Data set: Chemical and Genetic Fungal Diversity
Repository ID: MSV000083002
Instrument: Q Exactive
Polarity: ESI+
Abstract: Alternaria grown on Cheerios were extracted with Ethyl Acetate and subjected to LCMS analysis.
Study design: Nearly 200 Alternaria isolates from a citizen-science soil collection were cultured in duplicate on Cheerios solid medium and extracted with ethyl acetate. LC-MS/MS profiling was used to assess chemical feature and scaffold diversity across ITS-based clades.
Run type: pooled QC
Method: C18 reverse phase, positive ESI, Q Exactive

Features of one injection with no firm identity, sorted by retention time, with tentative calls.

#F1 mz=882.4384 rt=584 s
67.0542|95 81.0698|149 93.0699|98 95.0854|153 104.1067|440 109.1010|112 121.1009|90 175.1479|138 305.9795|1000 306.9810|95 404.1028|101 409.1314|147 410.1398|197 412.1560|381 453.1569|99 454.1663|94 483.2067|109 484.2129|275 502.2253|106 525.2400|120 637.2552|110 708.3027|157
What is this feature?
Fragments with one fitting formula: 121.1009 C9H13+, 109.1010 C8H13+, 104.1067 C5H14NO+, 95.0854 C7H11+, 93.0699 C7H9+, 81.0698 C6H9+, 67.0542 C5H7+. Possible markers: 104.1067 (choline).

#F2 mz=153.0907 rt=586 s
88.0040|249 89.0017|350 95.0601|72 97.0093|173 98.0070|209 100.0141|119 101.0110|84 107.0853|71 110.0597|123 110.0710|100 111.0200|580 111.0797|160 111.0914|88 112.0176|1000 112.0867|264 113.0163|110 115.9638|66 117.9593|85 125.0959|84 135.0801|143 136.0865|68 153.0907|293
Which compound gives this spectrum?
Composition C9H13O2+; not identified further. A better scan would help confirm this. Much of the strong signal is not assigned to this ion.

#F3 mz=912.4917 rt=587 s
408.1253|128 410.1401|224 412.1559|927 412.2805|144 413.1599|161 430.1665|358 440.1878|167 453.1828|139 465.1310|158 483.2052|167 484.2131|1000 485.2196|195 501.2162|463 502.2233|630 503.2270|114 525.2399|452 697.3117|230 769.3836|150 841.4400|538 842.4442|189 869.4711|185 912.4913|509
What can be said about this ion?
Unknown.

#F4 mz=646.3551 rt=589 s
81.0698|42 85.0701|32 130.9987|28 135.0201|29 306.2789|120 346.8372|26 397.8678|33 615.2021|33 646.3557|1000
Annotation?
Tentative composition C31H53KN5O7+. This ion alone may not settle the call.
Peaks: 81.0698 = C6H9+; 135.0201 = C6H8KO+; 306.2789 = C20H36NO+; 646.3557 = C31H53KN5O7+ (precursor)

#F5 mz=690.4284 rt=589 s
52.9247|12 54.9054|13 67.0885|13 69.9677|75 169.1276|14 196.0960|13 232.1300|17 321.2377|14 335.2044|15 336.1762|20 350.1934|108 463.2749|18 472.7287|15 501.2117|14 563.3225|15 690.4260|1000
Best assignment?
Tentatively Enniatin E, CCC(C)C1C(=O)OC(C(C)C)C(=O)N(C)C(C(C)C)C(=O)OC(C(C)C)C(=O)N(C)C(CC(C)C)C(=O)OC(C(C)C)C(=O)N1C or a related isomer (C35H61N3O9, [M+Na]+).
Peaks: 196.0960 = C10H14NO3+; 232.1300 = C12H19NNaO2+; 321.2377 = C15H33N2O5+; 350.1934 = C17H29NNaO5+; 463.2749 = C23H40N2NaO6+; 690.4260 = C35H61N3NaO9+ (precursor)
Ranked candidates for C35H61N3O9 [M+Na]+: Enniatin A1, CCC(C)C1C(=O)OC(C(C)C)C(=O)N(C)C(C(C)CC)C(=O)OC(C(C)C)C(=O)N(C)C(C(C)C)C(=O)OC(C(C)C)C(=O)N1C 23%; Enniatin I, CCC(C)C1OC(=O)C(C(C)C)N(C)C(=O)C(C(C)C)OC(=O)C(C(C)C)N(C)C(=O)C(C(C)CC)OC(=O)C(C(C)C)N(C)C1=O 9%; Enniatin G, CC(C)CC1C(=O)OC(C(C)C)C(=O)N(C)C(C(C)C)C(=O)OC(C(C)C)C(=O)N(C)C(CC(C)C)C(=O)OC(C(C)C)C(=O)N1C 8%; Enniatin E, CCC(C)C1C(=O)OC(C(C)C)C(=O)N(C)C(C(C)C)C(=O)OC(C(C)C)C(=O)N(C)C(CC(C)C)C(=O)OC(C(C)C)C(=O)N1C 7%; other 53%

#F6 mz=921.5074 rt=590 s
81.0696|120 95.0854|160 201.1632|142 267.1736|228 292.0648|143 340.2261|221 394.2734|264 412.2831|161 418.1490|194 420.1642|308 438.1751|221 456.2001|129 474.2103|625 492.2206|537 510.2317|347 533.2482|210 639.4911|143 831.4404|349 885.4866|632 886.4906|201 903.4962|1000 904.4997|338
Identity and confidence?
Losses from the precursor: H2O to 903.4962, 2 H2O to 885.4866. Fragments with one fitting formula: 95.0854 C7H11+, 81.0696 C6H9+.

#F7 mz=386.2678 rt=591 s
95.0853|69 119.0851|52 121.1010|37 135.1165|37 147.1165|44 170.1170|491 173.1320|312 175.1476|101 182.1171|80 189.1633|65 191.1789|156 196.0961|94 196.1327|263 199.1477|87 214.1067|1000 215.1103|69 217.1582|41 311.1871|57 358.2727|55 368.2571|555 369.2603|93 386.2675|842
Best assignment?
C24H36NO3+; most likely C24H35NO3 as [M+H]+. No structure assigned.
Peaks: 95.0853 = C7H11+; 119.0851 = C9H11+; 147.1165 = C11H15+; 170.1170 = C9H16NO2+; 173.1320 = C13H17+; 175.1476 = C13H19+; 182.1171 = C10H16NO2+; 189.1633 = C14H21+; 191.1789 = C14H23+; 196.0961 = C10H14NO3+; 196.1327 = C11H18NO2+; 199.1477 = C15H19+; 217.1582 = C15H21O+; 358.2727 = C23H36NO2+; 368.2571 = C24H34NO2+; 386.2675 = C24H36NO3+ (precursor)

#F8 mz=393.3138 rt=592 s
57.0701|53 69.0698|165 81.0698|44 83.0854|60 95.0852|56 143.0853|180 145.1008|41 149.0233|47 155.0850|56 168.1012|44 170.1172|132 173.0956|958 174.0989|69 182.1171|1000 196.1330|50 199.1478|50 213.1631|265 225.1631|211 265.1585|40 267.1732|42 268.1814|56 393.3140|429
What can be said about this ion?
Tentative composition C28H41O+.
Peaks: 57.0701 = C4H9+; 69.0698 = C5H9+; 81.0698 = C6H9+; 83.0854 = C6H11+; 95.0852 = C7H11+; 143.0853 = C11H11+; 145.1008 = C11H13+; 155.0850 = C12H11+; 173.0956 = C12H13O+; 199.1478 = C15H19+; 213.1631 = C16H21+; 225.1631 = C17H21+; 265.1585 = C19H21O+; 267.1732 = C19H23O+; 393.3140 = C28H41O+ (precursor)
Ranked candidates: Ananstrep C, CC(C)C(C)C=CC(C)C1CCC2C3=C(CCC21C)C1(C)CCC(O)CC12OC2C3O as [M+H-2H2O]+ 6%; Ergosterol peroxide, CC(C)C(C)C=CC(C)C1CCC2C1(C)CCC1C23C=CC2(CC(O)CCC12C)OO3 as [M+H-2H2O]+ 4%; Cc1c2c(cc3c1CCC1(C)C3CCC1C(C)C=CC(C)C(C)C)CCC(=O)C2 as [M+H]+ (in silico) 3%; other 87%
